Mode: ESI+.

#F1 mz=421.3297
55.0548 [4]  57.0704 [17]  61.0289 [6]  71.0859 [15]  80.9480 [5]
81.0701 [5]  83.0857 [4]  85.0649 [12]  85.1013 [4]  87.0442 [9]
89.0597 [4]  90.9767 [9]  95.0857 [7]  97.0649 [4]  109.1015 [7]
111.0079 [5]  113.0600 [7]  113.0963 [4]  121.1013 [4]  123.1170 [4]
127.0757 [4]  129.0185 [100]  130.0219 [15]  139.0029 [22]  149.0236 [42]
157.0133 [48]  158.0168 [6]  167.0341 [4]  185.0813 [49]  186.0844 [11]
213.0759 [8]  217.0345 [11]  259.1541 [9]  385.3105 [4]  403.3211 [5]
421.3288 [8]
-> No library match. No confident formula. Low-mass fragments fit 111.0079 C5H3O3+, 109.1015 C8H13+, 95.0857 C7H11+, 87.0442 C4H7O2+, 81.0701 C6H9+, 71.0859 C5H11+, 61.0289 C2H5O2+, 57.0704 C4H9+. RT 6.2 min.

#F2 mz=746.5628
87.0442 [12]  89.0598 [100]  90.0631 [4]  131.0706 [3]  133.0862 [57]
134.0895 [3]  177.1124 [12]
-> Likely formula C37H76O13 ([M+NH4]+, ion C37H80NO13+). Class: Organooxygen compounds. RT 6.1 min.
Candidates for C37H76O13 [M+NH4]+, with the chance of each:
  CCCCCCCCCCCCCOCCOCCOCCOCCOCCOCCOCCOCCOCCOCCOCCOCCO (46%)
  CC(C)CCCCCCCCCCOCCOCCOCCOCCOCCOCCOCCOCCOCCOCCOCCOCCO (4%)
  other (50%)
Annotated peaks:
  87.0442 C4H7O2+
  89.0598 C4H9O2+
  133.0862 C6H13O3+
  177.1124 C8H17O4+

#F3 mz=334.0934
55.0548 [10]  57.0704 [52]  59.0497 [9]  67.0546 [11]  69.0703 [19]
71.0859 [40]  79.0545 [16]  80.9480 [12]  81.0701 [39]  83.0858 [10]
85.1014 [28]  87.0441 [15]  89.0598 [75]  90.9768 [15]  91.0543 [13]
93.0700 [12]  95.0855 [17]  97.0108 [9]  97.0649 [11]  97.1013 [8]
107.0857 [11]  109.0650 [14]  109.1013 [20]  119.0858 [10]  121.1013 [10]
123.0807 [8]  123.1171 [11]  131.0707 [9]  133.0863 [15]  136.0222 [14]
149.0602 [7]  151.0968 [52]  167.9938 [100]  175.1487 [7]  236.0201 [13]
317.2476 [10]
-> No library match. Ranked ion formulas (unconfirmed): C16H16NO7+ (score 0.47, explains 89%). Low-mass fragments fit 119.0858 C9H11+, 109.1013 C8H13+, 107.0857 C8H11+, 97.1013 C7H13+, 95.0855 C7H11+, 93.0700 C7H9+, 91.0543 C7H7+, 89.0598 C4H9O2+, 87.0441 C4H7O2+, 85.1014 C6H13+, 83.0858 C6H11+, 81.0701 C6H9+, 79.0545 C6H7+, 71.0859 C5H11+, 69.0703 C5H9+, 67.0546 C5H7+, 59.0497 C3H7O+, 57.0704 C4H9+, 55.0548 C4H7+. RT 6.2 min.

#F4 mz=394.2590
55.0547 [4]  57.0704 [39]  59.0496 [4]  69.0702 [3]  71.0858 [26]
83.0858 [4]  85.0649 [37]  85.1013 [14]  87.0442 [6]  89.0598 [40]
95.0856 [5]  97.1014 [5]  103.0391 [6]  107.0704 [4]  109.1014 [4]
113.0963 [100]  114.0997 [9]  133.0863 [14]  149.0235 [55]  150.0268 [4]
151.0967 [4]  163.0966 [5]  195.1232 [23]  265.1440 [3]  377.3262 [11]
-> Likely formula C22H32O5 ([M+NH4]+, ion C22H36NO5+). RT 6.1 min.
Annotated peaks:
  57.0704 C4H9+
  59.0496 C3H7O+
  71.0858 C5H11+
  85.0649 C5H9O+
  85.1013 C6H13+
  87.0442 C4H7O2+
  95.0856 C7H11+
  97.1014 C7H13+
  103.0391 C4H7O3+
  107.0704 C4H11O3+
  113.0963 C7H13O+
  149.0235 C8H5O3+
  163.0966 C7H15O4+
  195.1232 C8H19O5+ (C14H17N lost)

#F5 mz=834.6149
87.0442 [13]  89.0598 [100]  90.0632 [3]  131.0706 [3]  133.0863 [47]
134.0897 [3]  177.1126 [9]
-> Tentatively CCCCCCCCCCCCCOCCOCCOCCOCCOCCOCCOCCOCCOCCOCCOCCOCCOCCOCCO or a related isomer (C41H84O15, [M+NH4]+). Class: Organooxygen compounds. RT 6.1 min.
Candidates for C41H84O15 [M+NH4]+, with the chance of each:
  CCCCCCCCCCCCCOCCOCCOCCOCCOCCOCCOCCOCCOCCOCCOCCOCCOCCOCCO (37%)
  CC(C)CCCCCCCCCCOCCOCCOCCOCCOCCOCCOCCOCCOCCOCCOCCOCCOCCOCCO (5%)
  other (58%)
Annotated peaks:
  87.0442 C4H7O2+
  89.0598 C4H9O2+
  133.0863 C6H13O3+
  177.1126 C8H17O4+

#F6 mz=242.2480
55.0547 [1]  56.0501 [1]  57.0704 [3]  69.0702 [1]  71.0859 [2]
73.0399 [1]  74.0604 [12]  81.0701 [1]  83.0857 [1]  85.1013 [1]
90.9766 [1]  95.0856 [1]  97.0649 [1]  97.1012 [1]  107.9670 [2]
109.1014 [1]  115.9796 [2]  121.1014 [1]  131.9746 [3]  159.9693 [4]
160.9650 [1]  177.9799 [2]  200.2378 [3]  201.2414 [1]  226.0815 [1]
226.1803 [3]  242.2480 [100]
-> Likely formula C15H31NO ([M+H]+, ion C15H32NO+). RT 6.2 min.
Candidates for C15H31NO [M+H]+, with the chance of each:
  N-tridecylacetamide, CCCCCCCCCCCCCNC(C)=O (14%)
  other (86%)
Annotated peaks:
  55.0547 C4H7+ (C11H25NO lost)
  56.0501 C3H6N+ (C12H26O lost)
  57.0704 C4H9+ (C11H23NO lost)
  69.0702 C5H9+ (C10H23NO lost)
  71.0859 C5H11+ (C10H21NO lost)
  74.0604 C3H8NO+ (C12H24 lost)
  81.0701 C6H9+ (C9H23NO lost)
  83.0857 C6H11+ (C9H21NO lost)
  85.1013 C6H13+ (C9H19NO lost)
  95.0856 C7H11+ (C8H21NO lost)
  97.0649 C6H9O+ (C9H23N lost)
  97.1012 C7H13+ (C8H19NO lost)
  109.1014 C8H13+ (C7H19NO lost)
  200.2378 C13H30N+ (C2H2O lost)
  242.2480 precursor

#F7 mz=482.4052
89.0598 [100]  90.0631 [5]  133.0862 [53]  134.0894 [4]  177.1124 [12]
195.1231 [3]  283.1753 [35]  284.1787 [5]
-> Likely formula C25H52O7 ([M+NH4]+, ion C25H56NO7+). Class: Organooxygen compounds. RT 6.3 min.
Candidates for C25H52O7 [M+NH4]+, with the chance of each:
  CCCCCCCCCCCCCOCCOCCOCCOCCOCCOCCO (27%)
  CCCCCCCCCCCC(C)OCCOCCOCCOCCOCCOCCO (in silico) (8%)
  other (65%)
Annotated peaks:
  283.1753 C12H27O7+ (C13H29N lost)

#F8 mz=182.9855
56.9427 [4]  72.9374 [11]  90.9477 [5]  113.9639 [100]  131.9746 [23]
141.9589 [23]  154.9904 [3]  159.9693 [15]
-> Likely inorganic or metal-containing ion. RT 6.2 min.

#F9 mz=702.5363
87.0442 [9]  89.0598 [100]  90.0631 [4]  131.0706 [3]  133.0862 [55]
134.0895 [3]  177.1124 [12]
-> Tentative composition C35H76NO12+. RT 6.2 min.
Candidates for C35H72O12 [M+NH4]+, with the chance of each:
  CCCCCCCCCCCCCOCCOCCOCCOCCOCCOCCOCCOCCOCCOCCOCCO (41%)
  other (59%)
Annotated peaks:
  87.0442 C4H7O2+
  89.0598 C4H9O2+
  133.0862 C6H13O3+
  177.1124 C8H17O4+

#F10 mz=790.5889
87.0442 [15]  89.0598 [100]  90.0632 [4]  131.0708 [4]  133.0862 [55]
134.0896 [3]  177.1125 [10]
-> Tentative composition C39H84NO14+. RT 6.1 min.
Candidates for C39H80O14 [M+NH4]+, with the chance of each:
  CCCCCCCCCCCCCOCCOCCOCCOCCOCCOCCOCCOCCOCCOCCOCCOCCOCCO (47%)
  other (53%)
Annotated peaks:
  87.0442 C4H7O2+
  89.0598 C4H9O2+
  133.0862 C6H13O3+
  177.1125 C8H17O4+

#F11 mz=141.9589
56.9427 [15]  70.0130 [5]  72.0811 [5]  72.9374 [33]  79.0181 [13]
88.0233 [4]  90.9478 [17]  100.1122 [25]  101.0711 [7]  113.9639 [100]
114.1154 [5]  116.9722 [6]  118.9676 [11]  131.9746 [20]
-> Likely inorganic or metal-containing ion. This scan alone may not settle the call. RT 6.1 min.

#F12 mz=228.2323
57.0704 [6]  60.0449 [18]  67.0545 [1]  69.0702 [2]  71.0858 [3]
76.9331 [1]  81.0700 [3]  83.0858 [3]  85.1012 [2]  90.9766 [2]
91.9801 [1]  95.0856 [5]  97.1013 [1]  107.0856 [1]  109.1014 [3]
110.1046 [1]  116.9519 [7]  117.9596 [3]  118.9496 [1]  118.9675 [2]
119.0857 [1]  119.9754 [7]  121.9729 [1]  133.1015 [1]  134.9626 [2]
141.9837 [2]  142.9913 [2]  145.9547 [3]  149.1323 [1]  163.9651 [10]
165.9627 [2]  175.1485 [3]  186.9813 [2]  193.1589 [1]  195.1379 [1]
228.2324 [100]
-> Tentative composition C14H30NO+. This spectrum alone may not be enough to confirm it. RT 6.1 min.

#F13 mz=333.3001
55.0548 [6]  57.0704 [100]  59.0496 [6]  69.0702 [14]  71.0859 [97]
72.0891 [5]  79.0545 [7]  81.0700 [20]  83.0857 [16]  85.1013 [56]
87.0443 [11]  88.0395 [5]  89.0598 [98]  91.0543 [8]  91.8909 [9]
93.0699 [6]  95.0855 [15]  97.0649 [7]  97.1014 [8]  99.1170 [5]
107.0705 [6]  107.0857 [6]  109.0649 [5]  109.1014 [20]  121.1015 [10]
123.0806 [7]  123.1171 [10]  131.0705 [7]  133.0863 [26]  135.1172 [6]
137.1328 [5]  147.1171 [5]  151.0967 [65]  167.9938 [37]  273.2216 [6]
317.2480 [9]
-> Tentatively 2-[2-(2-tridecoxyethoxy)ethoxy]ethanol, CCCCCCCCCCCCCOCCOCCOCCO or a related isomer (C19H40O4, [M+H]+). Class: Organooxygen compounds. RT 6.1 min.
Candidates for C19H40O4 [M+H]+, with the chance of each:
  2-[2-(2-tridecoxyethoxy)ethoxy]ethanol, CCCCCCCCCCCCCOCCOCCOCCO (37%)
  other (63%)
Annotated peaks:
  55.0548 C4H7+
  57.0704 C4H9+
  59.0496 C3H7O+
  69.0702 C5H9+
  71.0859 C5H11+
  79.0545 C6H7+
  81.0700 C6H9+
  83.0857 C6H11+
  85.1013 C6H13+
  87.0443 C4H7O2+
  91.0543 C7H7+
  93.0699 C7H9+
  95.0855 C7H11+
  97.0649 C6H9O+
  97.1014 C7H13+
  99.1170 C7H15+
  107.0705 C4H11O3+
  107.0857 C8H11+
  109.0649 C7H9O+
  109.1014 C8H13+
  123.0806 C8H11O+
  131.0705 C6H11O3+
  135.1172 C10H15+ (C9H26O4 lost)
  137.1328 C10H17+ (C9H24O4 lost)
  147.1171 C11H15+ (C8H26O4 lost)
  151.0967 C6H15O4+ (C13H26 lost)

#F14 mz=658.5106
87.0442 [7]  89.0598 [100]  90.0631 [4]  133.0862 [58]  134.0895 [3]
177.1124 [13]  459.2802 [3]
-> Likely formula C33H68O11 ([M+NH4]+, ion C33H72NO11+). Class: Organooxygen compounds. RT 6.2 min.
Candidates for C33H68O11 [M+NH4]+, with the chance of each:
  C13-Alcohol-10-ethoxylate, CCCCCCCCCCCCCOCCOCCOCCOCCOCCOCCOCCOCCOCCOCCO (23%)
  CCCCCCCCCCCC(C)OCCOCCOCCOCCOCCOCCOCCOCCOCCOCCO (20%)
  CC(C)CCCCCCCCCCOCCOCCOCCOCCOCCOCCOCCOCCOCCOCCO (5%)
  other (52%)
Annotated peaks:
  87.0442 C4H7O2+
  89.0598 C4H9O2+
  133.0862 C6H13O3+
  177.1124 C8H17O4+

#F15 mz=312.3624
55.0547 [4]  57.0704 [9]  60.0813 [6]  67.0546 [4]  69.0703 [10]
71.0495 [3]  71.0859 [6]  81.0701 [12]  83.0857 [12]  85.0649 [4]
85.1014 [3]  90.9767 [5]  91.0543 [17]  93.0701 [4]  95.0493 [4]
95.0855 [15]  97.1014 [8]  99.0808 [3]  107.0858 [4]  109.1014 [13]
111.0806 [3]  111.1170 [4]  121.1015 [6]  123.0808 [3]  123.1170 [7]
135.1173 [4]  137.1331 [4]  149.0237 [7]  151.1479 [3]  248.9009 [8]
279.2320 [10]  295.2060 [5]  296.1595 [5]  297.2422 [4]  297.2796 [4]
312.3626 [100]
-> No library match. Ranked ion formulas (unconfirmed): C21H46N+ (score 0.48, explains 73%). Low-mass fragments fit 111.1170 C8H15+, 109.1014 C8H13+, 107.0858 C8H11+, 97.1014 C7H13+, 95.0855 C7H11+, 93.0701 C7H9+, 91.0543 C7H7+, 85.1014 C6H13+, 83.0857 C6H11+, 81.0701 C6H9+, 71.0859 C5H11+, 71.0495 C4H7O+, 69.0703 C5H9+, 67.0546 C5H7+, 60.0813 C3H10N+, 57.0704 C4H9+, 55.0547 C4H7+. RT 6.2 min.

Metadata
Instrument: Q Exactive
This injection: run type: blank
Data set: U19 T1000 Serum Untargeted Metabolomics
